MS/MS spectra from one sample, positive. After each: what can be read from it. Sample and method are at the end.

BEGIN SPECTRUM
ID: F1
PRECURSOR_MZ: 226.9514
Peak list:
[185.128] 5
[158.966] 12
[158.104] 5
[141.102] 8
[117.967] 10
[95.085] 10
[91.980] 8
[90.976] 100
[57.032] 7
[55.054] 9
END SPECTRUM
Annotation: Reads as salt cluster ion (C3HO4F3Na3+). This scan alone may not settle the call. (p = 0.95). Retention time: 19.4 min.

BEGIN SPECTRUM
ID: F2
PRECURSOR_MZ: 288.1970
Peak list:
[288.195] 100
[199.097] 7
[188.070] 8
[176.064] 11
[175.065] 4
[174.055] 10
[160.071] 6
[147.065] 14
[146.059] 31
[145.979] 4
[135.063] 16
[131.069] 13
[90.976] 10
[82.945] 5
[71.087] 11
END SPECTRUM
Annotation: Composition C18H26NO2+; not identified further. This scan alone may not settle the call. Retention time: 19.5 min.

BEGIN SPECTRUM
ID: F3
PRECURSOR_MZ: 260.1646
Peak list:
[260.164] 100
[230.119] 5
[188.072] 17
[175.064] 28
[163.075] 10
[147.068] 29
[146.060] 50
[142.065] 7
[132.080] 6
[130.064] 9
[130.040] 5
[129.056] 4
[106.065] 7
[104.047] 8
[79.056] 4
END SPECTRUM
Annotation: Tentatively 2-heptyl-3-hydroxy-4(1H)-Quinolone, CCCCCCCc1nc2ccccc2c(O)c1O (C16H21NO2, [M+H]+). Likely class: Quinolines and derivatives. (p = 0.69). Retention time: 19.5 min.
Chance of each structure for C16H21NO2 [M+H]+: 2-heptyl-3-hydroxy-4(1H)-Quinolone, CCCCCCCc1nc2ccccc2c(O)c1O: 69% | none of these: 31%
Annotated peaks: 260.164 C16H22NO2+ (precursor) | 175.064 C10H9NO2+• | 163.075 C10H11O2+ | 147.068 C9H9NO+• | 146.060 C9H8NO+ | 142.065 C10H8N+ | 130.064 C9H8N+ | 106.065 C7H8N+

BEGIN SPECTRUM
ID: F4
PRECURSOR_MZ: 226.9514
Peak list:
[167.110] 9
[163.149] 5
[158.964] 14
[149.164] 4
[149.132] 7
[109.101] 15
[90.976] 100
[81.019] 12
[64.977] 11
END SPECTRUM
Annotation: Reads as salt cluster ion (C3HO4F3Na3+). This scan alone may not settle the call. (p = 0.95). Retention time: 19.6 min.

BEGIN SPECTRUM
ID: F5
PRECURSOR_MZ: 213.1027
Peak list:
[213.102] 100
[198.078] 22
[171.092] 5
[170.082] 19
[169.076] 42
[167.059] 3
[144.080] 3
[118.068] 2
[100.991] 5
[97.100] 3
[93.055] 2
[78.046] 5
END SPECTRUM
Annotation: Likely Harmine, COc1ccc2c(c1)[nH]c1c(C)nccc12 (C13H12N2O, [M+H]+). Likely class: Harmala alkaloids. (p = 0.85). Retention time: 19.6 min.
Chance of each structure for C13H12N2O [M+H]+: Harmine, COc1ccc2c(c1)[nH]c1c(C)nccc12: 85% | none of these: 15%
Annotated peaks: 213.102 C13H13N2O+ (precursor) | 198.078 C12H10N2O+• | 171.092 C11H11N2+ | 169.076 C11H9N2+ | 144.080 C10H10N+ | 78.046 C6H6+•

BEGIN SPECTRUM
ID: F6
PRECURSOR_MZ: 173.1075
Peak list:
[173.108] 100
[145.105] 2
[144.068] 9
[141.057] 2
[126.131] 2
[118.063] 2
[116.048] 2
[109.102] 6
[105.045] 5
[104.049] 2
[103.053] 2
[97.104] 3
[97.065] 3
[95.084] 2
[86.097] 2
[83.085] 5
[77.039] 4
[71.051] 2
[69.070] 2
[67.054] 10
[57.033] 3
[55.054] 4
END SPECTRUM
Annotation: Tentative composition C11H13N2+. Retention time: 19.4 min.

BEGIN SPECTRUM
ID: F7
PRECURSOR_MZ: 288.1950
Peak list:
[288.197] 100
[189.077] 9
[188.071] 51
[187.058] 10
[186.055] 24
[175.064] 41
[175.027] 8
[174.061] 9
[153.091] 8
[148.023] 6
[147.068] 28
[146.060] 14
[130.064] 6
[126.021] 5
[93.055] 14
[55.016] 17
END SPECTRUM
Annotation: Composition C18H26NO2+; not identified further. This scan alone may not settle the call. Retention time: 19.6 min.

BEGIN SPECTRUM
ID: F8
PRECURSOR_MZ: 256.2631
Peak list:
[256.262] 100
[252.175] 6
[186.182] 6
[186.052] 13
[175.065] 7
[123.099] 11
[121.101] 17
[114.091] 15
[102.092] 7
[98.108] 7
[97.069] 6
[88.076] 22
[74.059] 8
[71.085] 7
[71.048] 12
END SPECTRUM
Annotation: Tentative composition C16H34NO+. (p = 0.84). Retention time: 19.6 min.
Chance of each structure for C16H33NO [M+H]+: Palmitamide, CCCCCCCCCCCCCCCC(N)=O: 6% | N-(3-methylbutyl)undecanamide, CCCCCCCCCCC(=O)NCCC(C)C: 4% | 4-ethyl-3-(4-propylheptyl)morpholine, CCCC(CCC)CCCC1COCCN1CC (in silico): 3% | none of these: 87%
Annotated peaks: 256.262 C16H34NO+ (precursor) | 121.101 C9H13+ | 114.091 C6H12NO+ | 102.092 C5H12NO+ | 88.076 C4H10NO+ | 74.059 C3H8NO+ | 71.085 C5H11+ | 71.048 C4H7O+

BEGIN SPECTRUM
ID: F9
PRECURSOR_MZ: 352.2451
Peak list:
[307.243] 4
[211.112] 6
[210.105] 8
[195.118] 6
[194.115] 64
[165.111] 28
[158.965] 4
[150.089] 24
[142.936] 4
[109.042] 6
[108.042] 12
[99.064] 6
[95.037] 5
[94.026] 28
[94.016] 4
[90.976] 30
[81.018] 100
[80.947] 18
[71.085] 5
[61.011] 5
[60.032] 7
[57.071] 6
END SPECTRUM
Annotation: Likely formula C18H35NO4 ([M+Na]+, ion C18H35NNaO4+). This scan alone may not settle the call. (p = 0.70). Retention time: 19.5 min.
Chance of each structure for C18H35NO4 [M+Na]+: CCCCCCCCC1OOC(CCCCCCCC(N)=O)O1 (in silico): 11% | none of these: 89%
Annotated peaks: 194.115 C9H17NNaO2+ | 150.089 C7H13NNaO+ | 108.042 C4H7NNaO+ | 94.026 C3H5NNaO+ | 81.018 CH5O4+ | 71.085 C5H11+

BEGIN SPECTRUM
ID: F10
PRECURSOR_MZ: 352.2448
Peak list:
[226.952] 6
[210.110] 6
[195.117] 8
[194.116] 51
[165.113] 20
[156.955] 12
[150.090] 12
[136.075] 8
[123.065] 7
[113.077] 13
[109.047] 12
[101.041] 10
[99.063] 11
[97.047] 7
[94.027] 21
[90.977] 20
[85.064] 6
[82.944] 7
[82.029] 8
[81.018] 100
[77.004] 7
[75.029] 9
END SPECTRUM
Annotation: Tentative composition C18H35NNaO4+. This scan alone may not settle the call. (p = 0.73). Retention time: 19.5 min.
Chance of each structure for C18H35NO4 [M+Na]+: CCCCCCCCC1OOC(CCCCCCCC(N)=O)O1 (in silico): 11% | none of these: 89%
Annotated peaks: 210.110 C9H17NNaO3+ | 194.116 C9H17NNaO2+ | 165.113 C7H17O4+ | 136.075 C8H10NO+ | 123.065 C4H11O4+ | 94.027 C3H5NNaO+ | 85.064 C5H9O+ | 82.029 C4H4NO+ | 81.018 CH5O4+

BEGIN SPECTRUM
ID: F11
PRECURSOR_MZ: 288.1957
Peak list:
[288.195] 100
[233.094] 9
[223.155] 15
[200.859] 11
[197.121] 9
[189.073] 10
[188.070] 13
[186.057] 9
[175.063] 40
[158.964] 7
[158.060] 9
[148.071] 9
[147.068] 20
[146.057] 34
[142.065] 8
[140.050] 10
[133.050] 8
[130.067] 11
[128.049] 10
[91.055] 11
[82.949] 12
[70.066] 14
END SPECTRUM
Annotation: Composition C18H26NO2+; not identified further. Retention time: 19.5 min.

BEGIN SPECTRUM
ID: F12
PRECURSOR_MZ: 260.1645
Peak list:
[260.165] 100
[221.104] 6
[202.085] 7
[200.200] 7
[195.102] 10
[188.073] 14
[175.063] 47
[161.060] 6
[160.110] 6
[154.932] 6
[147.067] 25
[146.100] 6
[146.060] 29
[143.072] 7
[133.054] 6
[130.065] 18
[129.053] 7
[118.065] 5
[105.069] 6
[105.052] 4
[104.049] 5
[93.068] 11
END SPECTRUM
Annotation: Likely formula C16H21NO2 ([M+H]+, ion C16H22NO2+). This scan alone may not settle the call. (p = 0.76). Retention time: 19.5 min.
Chance of each structure for C16H21NO2 [M+H]+: 2-heptyl-3-hydroxy-4(1H)-Quinolone, CCCCCCCc1nc2ccccc2c(O)c1O: 18% | none of these: 82%
Annotated peaks: 260.165 C16H22NO2+ (precursor) | 202.085 C12H12NO2+ | 175.063 C10H9NO2+• | 161.060 C10H9O2+ | 147.067 C9H9NO+• | 146.060 C9H8NO+ | 130.065 C9H8N+ | 118.065 C8H8N+ | 105.069 C8H9+ | 104.049 C7H6N+

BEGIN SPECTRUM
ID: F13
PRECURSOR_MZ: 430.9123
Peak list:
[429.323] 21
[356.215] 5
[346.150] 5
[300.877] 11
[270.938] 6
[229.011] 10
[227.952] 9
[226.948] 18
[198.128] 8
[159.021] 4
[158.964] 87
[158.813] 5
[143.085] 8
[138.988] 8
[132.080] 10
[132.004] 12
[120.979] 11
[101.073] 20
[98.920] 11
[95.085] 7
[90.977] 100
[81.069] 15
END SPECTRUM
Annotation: Likely inorganic or metal-containing ion. (p = 0.80). Retention time: 19.5 min.

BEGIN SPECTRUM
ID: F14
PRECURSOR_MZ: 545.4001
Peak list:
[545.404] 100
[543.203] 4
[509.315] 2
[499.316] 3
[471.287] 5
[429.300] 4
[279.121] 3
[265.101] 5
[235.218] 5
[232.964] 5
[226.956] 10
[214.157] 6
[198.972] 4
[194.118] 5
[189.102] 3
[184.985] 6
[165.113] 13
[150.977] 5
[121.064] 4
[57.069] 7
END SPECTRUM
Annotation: Low-mass fragments fit 165.113 C8H13N4+, 57.069 C4H9+. No confident formula. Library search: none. Retention time: 19.6 min.

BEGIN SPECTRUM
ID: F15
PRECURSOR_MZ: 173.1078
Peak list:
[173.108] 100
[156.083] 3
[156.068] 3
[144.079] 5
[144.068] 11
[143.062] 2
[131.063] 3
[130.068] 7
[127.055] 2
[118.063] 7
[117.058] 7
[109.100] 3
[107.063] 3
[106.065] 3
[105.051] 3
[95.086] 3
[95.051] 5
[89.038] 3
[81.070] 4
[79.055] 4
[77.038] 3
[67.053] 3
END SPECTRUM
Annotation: Tentative composition C11H13N2+. This scan alone may not settle the call. Retention time: 19.7 min.

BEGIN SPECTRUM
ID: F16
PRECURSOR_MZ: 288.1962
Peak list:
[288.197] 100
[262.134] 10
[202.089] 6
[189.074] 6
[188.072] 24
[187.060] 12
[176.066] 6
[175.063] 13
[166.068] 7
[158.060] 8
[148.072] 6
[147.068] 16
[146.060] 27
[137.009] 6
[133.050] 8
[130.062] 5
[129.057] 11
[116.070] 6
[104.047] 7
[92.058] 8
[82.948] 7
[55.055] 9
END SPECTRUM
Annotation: Composition C18H26NO2+; not identified further. This scan alone may not settle the call. Retention time: 19.5 min.

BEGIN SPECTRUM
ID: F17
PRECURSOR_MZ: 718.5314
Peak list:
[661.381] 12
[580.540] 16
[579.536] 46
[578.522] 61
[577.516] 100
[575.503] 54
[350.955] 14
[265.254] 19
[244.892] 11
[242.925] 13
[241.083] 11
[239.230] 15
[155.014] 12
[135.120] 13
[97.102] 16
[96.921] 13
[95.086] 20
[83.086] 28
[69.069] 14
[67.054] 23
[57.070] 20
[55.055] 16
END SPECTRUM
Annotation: Low-mass fragments fit 97.102 C7H13+, 95.086 C7H11+, 83.086 C6H11+, 67.054 C5H7+, 55.055 C4H7+. No confident formula. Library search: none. Retention time: 19.5 min.

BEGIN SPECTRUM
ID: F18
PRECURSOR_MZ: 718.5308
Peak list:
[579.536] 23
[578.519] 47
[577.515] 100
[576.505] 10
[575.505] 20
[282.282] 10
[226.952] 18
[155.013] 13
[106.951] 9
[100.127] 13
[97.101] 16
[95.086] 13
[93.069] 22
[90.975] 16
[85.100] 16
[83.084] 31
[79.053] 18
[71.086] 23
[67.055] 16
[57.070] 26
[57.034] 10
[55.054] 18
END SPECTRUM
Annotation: Low-mass fragments fit 97.101 C7H13+, 95.086 C7H11+, 71.086 C5H11+, 67.055 C5H7+, 57.070 C4H9+, 57.034 C3H5O+. No confident formula. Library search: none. Retention time: 19.5 min.

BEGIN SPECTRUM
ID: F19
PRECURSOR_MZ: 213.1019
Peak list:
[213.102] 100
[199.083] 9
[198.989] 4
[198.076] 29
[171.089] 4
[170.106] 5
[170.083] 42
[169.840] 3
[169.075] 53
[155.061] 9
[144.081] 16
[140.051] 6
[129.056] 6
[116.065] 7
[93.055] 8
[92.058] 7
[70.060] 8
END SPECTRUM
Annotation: Likely formula C13H12N2O ([M+H]+, ion C13H13N2O+). This scan alone may not settle the call. (p = 0.85). Retention time: 19.6 min.
Chance of each structure for C13H12N2O [M+H]+: Harmine, COc1ccc2c(c1)[nH]c1c(C)nccc12: 24% | 6-Methoxyharman, COc1ccc2[nH]c3c(C)nccc3c2c1: 7% | 7-methoxy-1-methyl-2H-pyrido[3,4-b]indole, COc1ccc2c3cc[nH]c(C)c-3nc2c1: 3% | none of these: 66%
Annotated peaks: 213.102 C13H13N2O+ (precursor) | 170.083 C11H10N2+• | 169.075 C11H9N2+ | 155.061 C10H7N2+ | 144.081 C10H10N+

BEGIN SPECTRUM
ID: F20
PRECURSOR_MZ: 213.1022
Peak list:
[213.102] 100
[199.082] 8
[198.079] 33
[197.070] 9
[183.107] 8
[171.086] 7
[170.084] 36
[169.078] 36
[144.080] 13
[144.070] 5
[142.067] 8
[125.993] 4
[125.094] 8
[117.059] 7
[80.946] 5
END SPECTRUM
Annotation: Composition C13H13N2O+; not identified further. This scan alone may not settle the call. Retention time: 19.6 min.

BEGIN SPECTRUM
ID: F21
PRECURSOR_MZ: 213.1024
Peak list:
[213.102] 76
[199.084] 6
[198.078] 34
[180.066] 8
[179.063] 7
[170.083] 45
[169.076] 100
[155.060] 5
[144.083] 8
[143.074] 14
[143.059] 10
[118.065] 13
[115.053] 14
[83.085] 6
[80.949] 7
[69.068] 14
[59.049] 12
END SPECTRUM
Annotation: Likely formula C13H12N2O ([M+H]+, ion C13H13N2O+). This scan alone may not settle the call. (p = 0.88). Retention time: 19.6 min.
Chance of each structure for C13H12N2O [M+H]+: Harmine, COc1ccc2c(c1)[nH]c1c(C)nccc12: 39% | 6-Methoxyharman, COc1ccc2[nH]c3c(C)nccc3c2c1: 12% | none of these: 49%
Annotated peaks: 213.102 C13H13N2O+ (precursor) | 198.078 C12H10N2O+• | 169.076 C11H9N2+ | 155.060 C10H7N2+ | 118.065 C8H8N+ | 59.049 C3H7O+

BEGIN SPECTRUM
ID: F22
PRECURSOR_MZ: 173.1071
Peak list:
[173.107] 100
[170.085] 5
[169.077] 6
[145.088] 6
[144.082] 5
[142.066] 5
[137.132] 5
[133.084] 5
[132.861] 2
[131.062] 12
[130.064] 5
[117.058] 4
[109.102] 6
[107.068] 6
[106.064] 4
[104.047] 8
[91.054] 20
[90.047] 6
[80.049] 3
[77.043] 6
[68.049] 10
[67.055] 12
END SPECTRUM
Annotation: Tentative composition C11H13N2+. Retention time: 19.4 min.

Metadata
Organism or sample type: Pseudomonas aeruginosa
Instrument: timsTOF Pro
Preparation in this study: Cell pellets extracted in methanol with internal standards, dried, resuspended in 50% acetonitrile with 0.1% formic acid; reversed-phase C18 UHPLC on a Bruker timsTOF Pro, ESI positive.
Sample metadata: medium: LB medium; material: bacterial cell pellet; strain: isolate CH4681; extract: methanol; time: grown to OD600 about 2; method: reversed-phase C18 LC-MS, ESI positive, timsTOF Pro
Project: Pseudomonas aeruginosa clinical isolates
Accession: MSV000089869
